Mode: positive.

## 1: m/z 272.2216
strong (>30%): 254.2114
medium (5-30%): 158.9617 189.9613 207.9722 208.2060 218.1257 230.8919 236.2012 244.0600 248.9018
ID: Ion formula C15H30NO3+; adduct and structure open. Eluted at 744 s.

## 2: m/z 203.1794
strong (>30%): 161.0962 203.1794 [C15H23+ precursor]
medium (5-30%): 95.0861 [C7H11+ (loss of C8H12)] 105.0702 [C8H9+ (loss of C7H14)] 107.0860 [C8H11+ (loss of C7H12)] 109.1014 [C8H13+ (loss of C7H10)] 133.1015 [C10H13+ (loss of C5H10)] 133.9747 147.1169 [C11H15+ (loss of C4H8)] 185.0958
ID: Ion formula C15H23+; adduct and structure open. Eluted at 735 s.

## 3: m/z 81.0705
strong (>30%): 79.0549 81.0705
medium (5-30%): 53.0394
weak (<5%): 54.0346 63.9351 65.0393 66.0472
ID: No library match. No confident formula. Neutral losses: C2H4 to 53.0394. Low-mass fragments fit 79.0549 C6H7+, 65.0393 C5H5+, 53.0394 C4H5+. Eluted at 725 s.

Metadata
Source: Gossypium
Mass spectrometer: Q Exactive
Preparation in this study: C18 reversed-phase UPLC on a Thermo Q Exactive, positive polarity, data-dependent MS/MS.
Sample metadata: material: cotton leaves; method: C18 reversed phase UPLC, positive mode, Q Exactive
Data set: Massive Cotton pos gutcontent faeces
